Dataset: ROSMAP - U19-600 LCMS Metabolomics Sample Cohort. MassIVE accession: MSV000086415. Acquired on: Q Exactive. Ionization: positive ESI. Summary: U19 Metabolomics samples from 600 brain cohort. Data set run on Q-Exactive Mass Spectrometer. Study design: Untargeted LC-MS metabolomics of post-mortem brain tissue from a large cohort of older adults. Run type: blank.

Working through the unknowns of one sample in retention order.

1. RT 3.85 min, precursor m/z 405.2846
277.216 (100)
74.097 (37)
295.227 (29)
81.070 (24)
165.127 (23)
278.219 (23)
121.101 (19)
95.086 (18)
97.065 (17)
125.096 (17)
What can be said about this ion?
Composition C21H41O7+; not identified further.
Peak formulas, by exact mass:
  81.070 C6H9+
  95.086 C7H11+
  97.065 C6H9O+
  125.096 C8H13O+
  165.127 C11H17O+

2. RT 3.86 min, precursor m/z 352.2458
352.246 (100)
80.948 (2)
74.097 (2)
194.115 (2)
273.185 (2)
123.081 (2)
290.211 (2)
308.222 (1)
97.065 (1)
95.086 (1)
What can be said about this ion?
Best ion formula, uncertain: C18H35NNaO4+.
Chance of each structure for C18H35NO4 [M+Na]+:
  Thr-C14:0, CCCCCCCCCCCCCC(=O)NC(C(=O)O)C(C)O (0.14)
  none of these (0.86)
Peak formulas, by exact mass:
  74.097 C4H12N+
  95.086 C7H11+
  97.065 C6H9O+
  123.081 C8H11O+
  194.115 C9H17NNaO2+ (loss of C9H18O2)
  290.211 C16H29NNaO2+ (loss of C2H6O2)
  352.246 C18H35NNaO4+ precursor

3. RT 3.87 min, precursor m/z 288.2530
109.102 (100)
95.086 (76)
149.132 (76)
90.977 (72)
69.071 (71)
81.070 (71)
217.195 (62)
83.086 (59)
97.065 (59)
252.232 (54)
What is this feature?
Composition C16H34NO3+; not identified further. A better scan would help confirm this.
Peak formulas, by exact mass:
  69.071 C5H9+
  81.070 C6H9+
  83.086 C6H11+
  95.086 C7H11+ (loss of C9H23NO3)
  97.065 C6H9O+ (loss of C10H25NO2)
  109.102 C8H13+ (loss of C8H21NO3)
  149.132 C11H17+ (loss of C5H17NO3)
  217.195 C16H25+ (loss of H9NO3)
  252.232 C16H30NO+ (loss of 2 H2O)

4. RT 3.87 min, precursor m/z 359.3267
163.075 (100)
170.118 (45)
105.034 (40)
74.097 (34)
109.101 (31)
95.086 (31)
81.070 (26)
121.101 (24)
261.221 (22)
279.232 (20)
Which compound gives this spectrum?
Best ion formula, uncertain: C20H43N2O3+. The call may need more than this one scan.
Peak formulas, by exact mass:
  74.097 C4H12N+
  81.070 C6H9+
  95.086 C7H11+
  105.034 C7H5O+
  109.101 C8H13+
  170.118 C9H16NO2+ (loss of C11H27NO)

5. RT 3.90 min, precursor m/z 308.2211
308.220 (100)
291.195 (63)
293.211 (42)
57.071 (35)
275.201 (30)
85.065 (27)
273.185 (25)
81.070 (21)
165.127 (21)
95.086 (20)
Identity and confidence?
Losses from the precursor: NH3 to 291.195, H2O + NH3 to 273.185. Fragments with one fitting formula: 95.086 C7H11+, 85.065 C5H9O+, 81.070 C6H9+.

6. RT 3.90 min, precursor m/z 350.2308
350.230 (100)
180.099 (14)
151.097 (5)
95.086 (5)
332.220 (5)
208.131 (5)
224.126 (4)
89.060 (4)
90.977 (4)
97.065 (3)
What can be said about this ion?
Best ion formula, uncertain: C18H33NNaO4+. A better scan would help confirm this.
Peak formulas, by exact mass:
  95.086 C7H11+
  97.065 C6H9O+
  151.097 C6H15O4+ (loss of C12H18NNa)
  180.099 C8H15NNaO2+ (loss of C10H18O2)
  208.131 C10H19NNaO2+ (loss of C8H14O2)
  224.126 C10H19NNaO3+ (loss of C8H14O)
  350.230 C18H33NNaO4+ precursor

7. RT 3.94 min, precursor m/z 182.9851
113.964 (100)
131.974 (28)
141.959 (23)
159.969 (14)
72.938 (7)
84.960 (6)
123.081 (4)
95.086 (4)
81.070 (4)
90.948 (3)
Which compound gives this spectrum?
Likely inorganic or metal-containing ion.

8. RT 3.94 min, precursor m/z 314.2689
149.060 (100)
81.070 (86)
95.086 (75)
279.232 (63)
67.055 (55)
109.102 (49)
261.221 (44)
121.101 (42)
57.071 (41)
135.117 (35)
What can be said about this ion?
Composition C18H36NO3+; not identified further.
Peak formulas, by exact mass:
  57.071 C4H9+
  67.055 C5H7+
  81.070 C6H9+
  95.086 C7H11+
  109.102 C8H13+
  135.117 C10H15+ (loss of C8H21NO3)
  261.221 C18H29O+ (loss of 2 H2O + NH3)
  279.232 C18H31O2+ (loss of H2O + NH3)

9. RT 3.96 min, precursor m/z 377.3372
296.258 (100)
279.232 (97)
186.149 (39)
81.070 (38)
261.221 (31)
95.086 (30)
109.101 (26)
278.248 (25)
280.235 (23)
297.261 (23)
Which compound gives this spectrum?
Fragments with one fitting formula: 109.101 C8H13+, 95.086 C7H11+, 81.070 C6H9+.

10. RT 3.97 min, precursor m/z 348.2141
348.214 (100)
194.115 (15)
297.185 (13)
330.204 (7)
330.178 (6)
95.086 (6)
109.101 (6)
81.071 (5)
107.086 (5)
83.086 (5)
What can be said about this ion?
Best ion formula, uncertain: C18H31NNaO4+.
Peak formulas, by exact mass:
  81.071 C6H9+
  83.086 C6H11+
  95.086 C7H11+
  107.086 C8H11+
  109.101 C8H13+
  194.115 C9H17NNaO2+ (loss of C9H14O2)
  330.204 C18H29NNaO3+ (loss of H2O)
  348.214 C18H31NNaO4+ precursor

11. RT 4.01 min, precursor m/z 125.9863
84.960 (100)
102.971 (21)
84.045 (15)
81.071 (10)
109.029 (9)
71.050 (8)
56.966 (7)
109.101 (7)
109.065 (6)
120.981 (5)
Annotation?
Probably not a sample metabolite as such: calcium adduct ion, CaC3H4NO2+.

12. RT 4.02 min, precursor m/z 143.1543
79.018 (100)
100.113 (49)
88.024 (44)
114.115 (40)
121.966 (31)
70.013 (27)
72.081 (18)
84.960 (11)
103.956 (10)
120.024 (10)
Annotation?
C8H19N2+; most likely C8H18N2 as [M+H]+. No structure assigned. Some main peaks are unassigned, so the spectrum may be mixed.

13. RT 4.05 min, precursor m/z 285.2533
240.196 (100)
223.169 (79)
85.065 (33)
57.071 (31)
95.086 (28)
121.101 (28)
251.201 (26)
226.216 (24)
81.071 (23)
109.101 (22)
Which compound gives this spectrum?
Best ion formula, uncertain: C16H33N2O2+. Another ion of the same compound would help confirm this.
Peak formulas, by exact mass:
  57.071 C4H9+
  81.071 C6H9+
  85.065 C5H9O+
  95.086 C7H11+ (loss of C9H22N2O2)
  109.101 C8H13+ (loss of C8H20N2O2)
  226.216 C14H28NO+ (loss of C2H5NO)
  240.196 C14H26NO2+ (loss of C2H7N)

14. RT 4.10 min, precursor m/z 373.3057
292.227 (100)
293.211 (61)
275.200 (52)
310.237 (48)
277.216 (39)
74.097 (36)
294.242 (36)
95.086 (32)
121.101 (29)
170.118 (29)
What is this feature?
Best ion formula, uncertain: C20H41N2O4+. Another ion of the same compound would help confirm this.
Peak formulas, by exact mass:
  74.097 C4H12N+
  95.086 C7H11+
  170.118 C9H16NO2+
  277.216 C18H29O2+ (loss of C2H12N2O2)

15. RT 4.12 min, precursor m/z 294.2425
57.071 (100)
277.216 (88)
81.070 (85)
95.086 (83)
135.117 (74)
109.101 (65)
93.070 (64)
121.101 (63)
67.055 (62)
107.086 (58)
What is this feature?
Best ion formula, uncertain: C18H32NO2+.
Peak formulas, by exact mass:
  57.071 C4H9+
  67.055 C5H7+
  81.070 C6H9+
  93.070 C7H9+
  95.086 C7H11+ (loss of C11H21NO2)
  107.086 C8H11+ (loss of C10H21NO2)
  109.101 C8H13+ (loss of C10H19NO2)
  135.117 C10H15+ (loss of C8H17NO2)
  277.216 C18H29O2+ (loss of NH3)

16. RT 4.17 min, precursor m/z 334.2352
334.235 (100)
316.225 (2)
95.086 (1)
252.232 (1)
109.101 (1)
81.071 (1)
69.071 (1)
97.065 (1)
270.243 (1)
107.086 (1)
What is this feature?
Best ion formula, uncertain: C18H33NNaO3+.
Peak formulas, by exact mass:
  69.071 C5H9+
  81.071 C6H9+
  95.086 C7H11+
  97.065 C6H9O+
  107.086 C8H11+
  109.101 C8H13+
  252.232 C16H30NO+ (loss of C2H3NaO2)
  270.243 C16H32NO2+ (loss of C2HNaO)
  316.225 C18H31NNaO2+ (loss of H2O)
  334.235 C18H33NNaO3+ precursor

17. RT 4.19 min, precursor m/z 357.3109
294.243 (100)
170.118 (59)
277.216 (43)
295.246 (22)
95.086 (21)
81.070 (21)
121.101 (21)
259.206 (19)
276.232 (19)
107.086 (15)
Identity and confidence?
Best ion formula, uncertain: C20H41N2O3+. The call may need more than this one scan.
Chance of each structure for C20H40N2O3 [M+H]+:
  carboxymethyl-dimethyl-[3-(tridecanoylamino)propyl]azanium, CCCCCCCCCCCCC(=O)NCCC[N+](C)(C)CC(=O)[O-] (0.21)
  2,5-diaminopentanoic acid pentadecanoic acid, CCCCCCCCCCCCCCC(=O)NC(CCCN)C(=O)O (0.14)
  none of these (0.65)
Peak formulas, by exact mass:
  81.070 C6H9+
  95.086 C7H11+
  107.086 C8H11+
  170.118 C9H16NO2+ (loss of C11H25NO)
  276.232 C18H30NO+ (loss of C2H11NO2)

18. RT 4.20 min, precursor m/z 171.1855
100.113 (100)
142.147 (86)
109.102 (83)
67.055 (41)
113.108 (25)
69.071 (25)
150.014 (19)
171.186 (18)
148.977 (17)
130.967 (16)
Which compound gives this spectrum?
C10H23N2+; most likely C10H22N2 as [M+H]+. No structure assigned.
Chance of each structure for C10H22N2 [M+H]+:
  N,N,N',N'-tetraethylethene-1,2-diamine, CCN(C=CN(CC)CC)CC (0.16)
  none of these (0.84)
Peak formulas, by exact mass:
  67.055 C5H7+ (loss of C5H16N2)
  69.071 C5H9+ (loss of C5H14N2)
  100.113 C6H14N+ (loss of C4H9N)
  113.108 C6H13N2+ (loss of C4H10)
  171.186 C10H23N2+ precursor

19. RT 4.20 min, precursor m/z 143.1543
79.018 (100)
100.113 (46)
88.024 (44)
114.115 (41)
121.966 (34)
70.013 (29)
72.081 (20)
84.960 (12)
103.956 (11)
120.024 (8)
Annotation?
C8H19N2+; most likely C8H18N2 as [M+H]+. No structure assigned. Some main peaks are unassigned, so the spectrum may be mixed.

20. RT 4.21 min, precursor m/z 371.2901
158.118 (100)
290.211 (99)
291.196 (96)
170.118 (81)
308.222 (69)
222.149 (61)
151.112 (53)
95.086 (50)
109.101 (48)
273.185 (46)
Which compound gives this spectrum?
Best ion formula, uncertain: C20H39N2O4+. Another ion of the same compound would help confirm this.
Peak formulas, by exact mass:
  95.086 C7H11+
  109.101 C8H13+
  151.112 C10H15O+
  158.118 C8H16NO2+
  170.118 C9H16NO2+
  290.211 C18H28NO2+ (loss of C2H11NO2)
  308.222 C18H30NO3+ (loss of C2H9NO)

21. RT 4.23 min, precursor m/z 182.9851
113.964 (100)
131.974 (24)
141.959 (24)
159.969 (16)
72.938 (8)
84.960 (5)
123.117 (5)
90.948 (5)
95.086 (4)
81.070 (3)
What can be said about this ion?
Likely inorganic or metal-containing ion.

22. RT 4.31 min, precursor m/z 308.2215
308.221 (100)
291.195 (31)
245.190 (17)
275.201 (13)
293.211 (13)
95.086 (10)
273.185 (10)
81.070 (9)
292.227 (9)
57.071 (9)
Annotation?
Losses from the precursor: NH3 to 291.195, H2O + NH3 to 273.185. Fragments with one fitting formula: 95.086 C7H11+, 81.070 C6H9+.

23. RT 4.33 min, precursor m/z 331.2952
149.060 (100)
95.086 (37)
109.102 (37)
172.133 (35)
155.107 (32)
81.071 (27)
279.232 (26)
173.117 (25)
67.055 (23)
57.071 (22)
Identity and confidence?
Best ion formula, uncertain: C18H39N2O3+. Another ion of the same compound would help confirm this.
Peak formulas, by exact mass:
  57.071 C4H9+
  67.055 C5H7+
  81.071 C6H9+
  95.086 C7H11+
  109.102 C8H13+
  155.107 C9H15O2+ (loss of C9H24N2O)
  172.133 C9H18NO2+ (loss of C9H21NO)
  173.117 C9H17O3+ (loss of C9H22N2)

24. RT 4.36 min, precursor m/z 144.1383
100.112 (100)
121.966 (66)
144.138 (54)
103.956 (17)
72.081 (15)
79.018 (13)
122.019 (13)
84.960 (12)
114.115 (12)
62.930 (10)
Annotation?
C8H18NO+; most likely C8H17NO as [M+H]+. No structure assigned.

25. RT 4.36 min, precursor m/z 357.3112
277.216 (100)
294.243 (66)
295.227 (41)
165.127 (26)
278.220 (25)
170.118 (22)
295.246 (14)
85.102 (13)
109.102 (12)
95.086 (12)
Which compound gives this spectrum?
Composition C20H41N2O3+; not identified further. Another ion of the same compound would help confirm this. Some main peaks are unassigned, so the spectrum may be mixed.

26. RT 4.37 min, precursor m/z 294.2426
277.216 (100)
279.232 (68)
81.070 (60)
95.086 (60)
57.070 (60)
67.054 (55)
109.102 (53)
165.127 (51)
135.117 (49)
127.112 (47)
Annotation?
Best ion formula, uncertain: C18H32NO2+.
Peak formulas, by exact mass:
  57.070 C4H9+
  67.054 C5H7+
  81.070 C6H9+
  95.086 C7H11+ (loss of C11H21NO2)
  109.102 C8H13+ (loss of C10H19NO2)
  127.112 C8H15O+ (loss of C10H17NO)
  135.117 C10H15+ (loss of C8H17NO2)
  165.127 C11H17O+ (loss of C7H15NO)
  277.216 C18H29O2+ (loss of NH3)

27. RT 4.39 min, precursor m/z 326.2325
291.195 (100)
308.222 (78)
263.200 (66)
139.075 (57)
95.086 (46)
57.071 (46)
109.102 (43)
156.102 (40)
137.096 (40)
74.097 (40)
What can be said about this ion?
Composition C18H32NO4+; not identified further.
Peak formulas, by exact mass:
  57.071 C4H9+
  95.086 C7H11+
  109.102 C8H13+
  137.096 C9H13O+ (loss of C9H19NO3)
  139.075 C8H11O2+ (loss of C10H21NO2)
  156.102 C8H14NO2+ (loss of C10H18O2)
  263.200 C17H27O2+ (loss of CH5NO2)

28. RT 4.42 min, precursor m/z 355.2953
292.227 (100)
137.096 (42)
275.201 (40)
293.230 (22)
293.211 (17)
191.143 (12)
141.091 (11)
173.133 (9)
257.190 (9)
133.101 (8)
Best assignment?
Best ion formula, uncertain: C20H39N2O3+. Another ion of the same compound would help confirm this.

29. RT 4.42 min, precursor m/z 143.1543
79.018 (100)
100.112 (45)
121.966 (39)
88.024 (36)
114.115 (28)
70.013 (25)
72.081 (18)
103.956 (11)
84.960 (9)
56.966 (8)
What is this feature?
C8H19N2+; most likely C8H18N2 as [M+H]+. No structure assigned. Some main peaks are unassigned, so the spectrum may be mixed.

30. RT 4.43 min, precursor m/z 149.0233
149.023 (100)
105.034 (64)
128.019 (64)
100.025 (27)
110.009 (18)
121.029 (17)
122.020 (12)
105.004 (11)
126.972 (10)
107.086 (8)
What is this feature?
Composition C8H5O3+; not identified further.

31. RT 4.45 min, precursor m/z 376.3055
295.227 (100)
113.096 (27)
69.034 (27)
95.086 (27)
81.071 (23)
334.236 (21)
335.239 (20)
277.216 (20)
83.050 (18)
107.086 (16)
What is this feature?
C20H42NO5+; most likely C20H38O5 as [M+NH4]+. No structure assigned.
Peak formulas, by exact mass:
  69.034 C4H5O+
  81.071 C6H9+
  83.050 C5H7O+
  95.086 C7H11+
  107.086 C8H11+
  113.096 C7H13O+
  277.216 C18H29O2+ (loss of C2H13NO3)

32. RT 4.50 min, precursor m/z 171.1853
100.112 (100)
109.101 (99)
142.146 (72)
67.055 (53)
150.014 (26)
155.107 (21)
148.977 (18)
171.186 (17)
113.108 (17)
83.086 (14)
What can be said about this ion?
C10H23N2+; most likely C10H22N2 as [M+H]+. No structure assigned.
Peak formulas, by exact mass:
  67.055 C5H7+ (loss of C5H16N2)
  83.086 C6H11+ (loss of C4H12N2)
  100.112 C6H14N+ (loss of C4H9N)
  113.108 C6H13N2+ (loss of C4H10)
  171.186 C10H23N2+ precursor

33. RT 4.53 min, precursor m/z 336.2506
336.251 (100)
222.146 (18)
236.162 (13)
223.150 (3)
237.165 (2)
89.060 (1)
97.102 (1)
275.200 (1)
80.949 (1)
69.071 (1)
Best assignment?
Best ion formula, uncertain: C18H35NNaO3+. A better scan would help confirm this.
Chance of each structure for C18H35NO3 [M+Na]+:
  N-palmitoylglycine, CCCCCCCCCCCCCCCC(=O)NCC(=O)O (0.15)
  9-(nonanoylamino)nonanoic Acid, CCCCCCCCC(=O)NCCCCCCCCC(=O)O (0.05)
  2-(dodecanoylamino)-4-methylpentanoic acid, CCCCCCCCCCCC(=O)NC(CC(C)C)C(=O)O (0.05)
  none of these (0.75)
Peak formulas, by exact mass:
  69.071 C5H9+
  97.102 C7H13+
  222.146 C11H21NNaO2+ (loss of C7H14O)
  236.162 C12H23NNaO2+ (loss of C6H12O)
  336.251 C18H35NNaO3+ precursor

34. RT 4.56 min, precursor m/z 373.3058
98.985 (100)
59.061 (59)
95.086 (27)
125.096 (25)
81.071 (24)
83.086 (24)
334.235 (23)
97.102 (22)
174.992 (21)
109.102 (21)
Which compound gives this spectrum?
Best ion formula, uncertain: C20H41N2O4+. Another ion of the same compound would help confirm this.
Peak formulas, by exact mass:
  59.061 C2H7N2+
  81.071 C6H9+
  83.086 C6H11+
  95.086 C7H11+
  97.102 C7H13+
  109.102 C8H13+
  125.096 C8H13O+
